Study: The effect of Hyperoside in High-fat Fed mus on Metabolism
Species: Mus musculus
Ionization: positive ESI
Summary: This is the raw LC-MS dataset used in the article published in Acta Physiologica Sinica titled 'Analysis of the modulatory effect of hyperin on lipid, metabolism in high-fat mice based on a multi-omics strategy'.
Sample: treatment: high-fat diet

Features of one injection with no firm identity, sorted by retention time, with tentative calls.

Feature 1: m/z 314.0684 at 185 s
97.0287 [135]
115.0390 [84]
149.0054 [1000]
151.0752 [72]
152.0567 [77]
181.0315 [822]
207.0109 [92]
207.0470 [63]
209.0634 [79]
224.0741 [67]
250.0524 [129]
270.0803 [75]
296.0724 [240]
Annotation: Tentative composition C13H16NO6S+.
Assigned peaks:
97.0287 C5H5O2+
115.0390 C5H7O3+
149.0054 C8H5OS+
151.0752 C9H11O2+
181.0315 C9H9O2S+
207.0109 C10H7O3S+
207.0470 C11H11O2S+
209.0634 C11H13O2S+
224.0741 C11H14NO2S+ (loss of C2H2O4)
250.0524 C12H12NO3S+ (loss of CH2O2 + H2O)
270.0803 C12H16NO4S+ (loss of CO2)

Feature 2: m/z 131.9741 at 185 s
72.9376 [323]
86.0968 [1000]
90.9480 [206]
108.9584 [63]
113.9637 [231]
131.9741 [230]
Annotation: Reads as iron adduct ion (FeC2H6NO2+).

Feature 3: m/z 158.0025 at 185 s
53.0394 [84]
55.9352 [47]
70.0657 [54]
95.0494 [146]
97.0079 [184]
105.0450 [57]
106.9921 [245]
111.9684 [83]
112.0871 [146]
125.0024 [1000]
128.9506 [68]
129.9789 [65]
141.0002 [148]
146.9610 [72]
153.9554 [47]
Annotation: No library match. Formula: undetermined.

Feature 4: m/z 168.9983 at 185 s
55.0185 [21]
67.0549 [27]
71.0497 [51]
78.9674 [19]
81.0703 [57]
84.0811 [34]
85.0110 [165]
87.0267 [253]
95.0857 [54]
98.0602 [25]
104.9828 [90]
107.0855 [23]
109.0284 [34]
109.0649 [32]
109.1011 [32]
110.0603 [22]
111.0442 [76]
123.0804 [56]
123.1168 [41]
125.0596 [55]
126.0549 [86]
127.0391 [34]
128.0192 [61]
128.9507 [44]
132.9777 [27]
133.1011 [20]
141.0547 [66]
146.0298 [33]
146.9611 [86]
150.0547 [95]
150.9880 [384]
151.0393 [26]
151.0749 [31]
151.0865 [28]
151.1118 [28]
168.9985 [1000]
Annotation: Ion C4H9O3S2+, likely [M+H]+ of C4H8O3S2; structure open.
Assigned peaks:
55.0185 C3H3O+
71.0497 C4H7O+ (loss of H2O2S2)
78.9674 CH3S2+ (loss of C3H6O3)
85.0110 C4H5S+ (loss of H4O3S)
87.0267 C4H7S+ (loss of H2O3S)
104.9828 C3H5S2+ (loss of CH2O2 + H2O)
132.9777 C4H5OS2+ (loss of 2 H2O)
150.9880 C4H7O2S2+ (loss of H2O)
168.9985 precursor
Ranked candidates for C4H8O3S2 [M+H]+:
O=S1(=O)CCC(O)CS1 (in silico): 0.10
2,2-dioxodithian-4-ol, O=S1(=O)CC(O)CCS1: 0.06
1,1-dioxo-4-sulfanylthiolan-3-ol, O=S1(=O)CC(O)C(S)C1: 0.03
other: 0.81

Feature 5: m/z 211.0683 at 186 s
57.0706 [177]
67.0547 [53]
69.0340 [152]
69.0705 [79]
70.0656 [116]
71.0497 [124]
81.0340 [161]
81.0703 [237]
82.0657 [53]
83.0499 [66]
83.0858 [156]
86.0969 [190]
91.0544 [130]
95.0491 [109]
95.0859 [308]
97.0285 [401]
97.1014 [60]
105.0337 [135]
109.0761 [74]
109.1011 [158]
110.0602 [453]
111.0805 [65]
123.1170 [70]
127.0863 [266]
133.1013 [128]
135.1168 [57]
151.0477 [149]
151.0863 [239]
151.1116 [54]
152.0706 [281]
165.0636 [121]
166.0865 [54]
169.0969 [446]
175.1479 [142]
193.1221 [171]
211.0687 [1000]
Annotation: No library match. Formula: undetermined. Losses from the precursor: CH2O2 to 165.0636, C2H4O2 to 151.0477. By mass alone: 166.0865 C9H12NO2+, 127.0863 C6H11N2O+, 110.0602 C6H8NO+, 109.0761 C6H9N2+, 97.0285 C5H5O2+, 86.0969 C5H12N+, 70.0656 C4H8N+. Commonly read as 86.0969 (leucine or isoleucine immonium), 70.0656 (proline immonium), though other structures fit.

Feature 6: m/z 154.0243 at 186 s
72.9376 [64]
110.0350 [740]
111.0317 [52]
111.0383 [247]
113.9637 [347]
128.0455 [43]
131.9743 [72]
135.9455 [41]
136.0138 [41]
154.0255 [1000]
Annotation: [M+H]+ of C5H3N3O3; best candidate, uncertain: 1,4-dihydroimidazo[4,5-d][1,3]oxazine-5,7-dione, O=c1[nH]c2nc[nH]c2c(=O)o1.
Assigned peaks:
110.0350 C4H4N3O+ (loss of CO2)
154.0255 precursor
Ranked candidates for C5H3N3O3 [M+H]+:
1,4-dihydroimidazo[4,5-d][1,3]oxazine-5,7-dione, O=c1[nH]c2nc[nH]c2c(=O)o1: 0.67
4H-[1,3]oxazolo[5,4-d]pyrimidine-5,7-dione, O=c1[nH]c(=O)c2ncoc2[nH]1: 0.04
other: 0.29

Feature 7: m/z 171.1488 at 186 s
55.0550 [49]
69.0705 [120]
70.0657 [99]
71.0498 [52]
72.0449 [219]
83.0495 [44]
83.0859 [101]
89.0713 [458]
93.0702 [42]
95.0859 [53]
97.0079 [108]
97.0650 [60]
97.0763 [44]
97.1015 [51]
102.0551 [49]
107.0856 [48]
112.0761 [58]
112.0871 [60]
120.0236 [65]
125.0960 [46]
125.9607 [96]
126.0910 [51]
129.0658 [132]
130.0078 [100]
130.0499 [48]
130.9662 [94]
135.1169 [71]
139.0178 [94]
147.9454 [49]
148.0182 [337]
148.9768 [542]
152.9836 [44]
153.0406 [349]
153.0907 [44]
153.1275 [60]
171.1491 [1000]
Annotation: Tentative composition C9H19N2O+.

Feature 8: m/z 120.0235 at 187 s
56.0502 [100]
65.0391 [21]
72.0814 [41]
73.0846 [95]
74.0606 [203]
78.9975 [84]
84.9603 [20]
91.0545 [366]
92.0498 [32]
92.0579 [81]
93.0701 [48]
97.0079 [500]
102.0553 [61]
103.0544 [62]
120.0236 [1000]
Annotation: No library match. Formula: undetermined.

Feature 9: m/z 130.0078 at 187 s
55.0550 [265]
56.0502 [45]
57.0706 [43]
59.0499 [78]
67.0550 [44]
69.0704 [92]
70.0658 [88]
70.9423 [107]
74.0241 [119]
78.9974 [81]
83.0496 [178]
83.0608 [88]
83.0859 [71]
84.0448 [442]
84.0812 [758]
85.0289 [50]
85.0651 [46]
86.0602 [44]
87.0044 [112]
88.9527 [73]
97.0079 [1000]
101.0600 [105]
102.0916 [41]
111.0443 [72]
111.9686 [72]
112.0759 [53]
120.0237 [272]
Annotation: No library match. Formula: undetermined.

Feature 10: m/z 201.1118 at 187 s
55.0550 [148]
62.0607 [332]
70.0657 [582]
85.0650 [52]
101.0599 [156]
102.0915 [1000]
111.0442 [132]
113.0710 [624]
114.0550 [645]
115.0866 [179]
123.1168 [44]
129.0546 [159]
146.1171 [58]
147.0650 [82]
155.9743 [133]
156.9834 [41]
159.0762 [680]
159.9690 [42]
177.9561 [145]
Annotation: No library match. Formula: undetermined. Losses from the precursor: C6H10O4 to 55.0550. By mass alone: 159.0762 C6H11N2O3+, 147.0650 C6H11O4+, 129.0546 C6H9O3+, 111.0442 C6H7O2+, 101.0599 C5H9O2+, 85.0650 C5H9O+.

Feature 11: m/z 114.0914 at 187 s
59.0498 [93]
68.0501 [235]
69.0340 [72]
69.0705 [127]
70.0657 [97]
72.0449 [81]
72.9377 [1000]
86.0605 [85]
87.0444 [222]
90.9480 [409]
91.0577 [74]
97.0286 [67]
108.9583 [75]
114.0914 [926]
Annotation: The ion is C6H12NO+. May be an in-source fragment.

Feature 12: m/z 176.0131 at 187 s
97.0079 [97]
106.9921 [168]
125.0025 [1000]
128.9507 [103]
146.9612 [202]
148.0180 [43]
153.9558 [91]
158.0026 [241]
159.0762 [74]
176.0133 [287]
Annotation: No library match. Formula: undetermined. Losses from the precursor: H2O to 158.0026.

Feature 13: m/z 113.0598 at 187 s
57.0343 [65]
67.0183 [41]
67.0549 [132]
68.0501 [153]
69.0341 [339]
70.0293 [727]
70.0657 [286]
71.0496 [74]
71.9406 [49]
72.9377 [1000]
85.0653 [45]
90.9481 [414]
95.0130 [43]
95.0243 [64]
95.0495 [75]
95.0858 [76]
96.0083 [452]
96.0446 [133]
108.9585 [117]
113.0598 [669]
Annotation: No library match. Formula: undetermined. Losses from the precursor: CH2O2 to 67.0549. By mass alone: 95.0495 C6H7O+, 71.0496 C4H7O+.

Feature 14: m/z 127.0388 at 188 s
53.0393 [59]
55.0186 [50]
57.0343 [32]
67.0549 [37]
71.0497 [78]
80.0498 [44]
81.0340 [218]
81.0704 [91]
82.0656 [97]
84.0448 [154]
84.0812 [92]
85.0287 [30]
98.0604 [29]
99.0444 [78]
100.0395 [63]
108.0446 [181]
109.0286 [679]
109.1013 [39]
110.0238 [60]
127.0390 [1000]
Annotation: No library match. Formula: undetermined. Losses from the precursor: H2O to 109.0286, CO to 99.0444, CH2O2 to 81.0340. By mass alone: 109.0286 C6H5O2+, 99.0444 C5H7O2+, 81.0340 C5H5O+.

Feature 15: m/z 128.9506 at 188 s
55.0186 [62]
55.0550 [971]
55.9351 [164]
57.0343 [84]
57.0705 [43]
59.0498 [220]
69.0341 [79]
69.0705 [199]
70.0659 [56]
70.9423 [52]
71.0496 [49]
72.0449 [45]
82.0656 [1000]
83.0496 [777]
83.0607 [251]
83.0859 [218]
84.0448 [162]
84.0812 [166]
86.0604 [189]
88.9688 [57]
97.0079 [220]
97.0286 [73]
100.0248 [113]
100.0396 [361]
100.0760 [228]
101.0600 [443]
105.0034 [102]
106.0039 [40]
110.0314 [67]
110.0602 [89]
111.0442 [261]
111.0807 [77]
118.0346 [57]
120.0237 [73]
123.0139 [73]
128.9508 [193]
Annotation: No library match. Formula: undetermined.

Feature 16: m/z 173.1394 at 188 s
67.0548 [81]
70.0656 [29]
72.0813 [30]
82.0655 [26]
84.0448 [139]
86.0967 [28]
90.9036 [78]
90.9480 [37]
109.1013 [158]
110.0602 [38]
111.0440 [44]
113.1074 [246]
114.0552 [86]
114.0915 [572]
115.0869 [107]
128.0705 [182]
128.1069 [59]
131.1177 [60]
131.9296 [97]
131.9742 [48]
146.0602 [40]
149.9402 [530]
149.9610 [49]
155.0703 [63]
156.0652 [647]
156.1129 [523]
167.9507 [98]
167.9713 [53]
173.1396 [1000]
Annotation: The ion is C7H17N4O+.
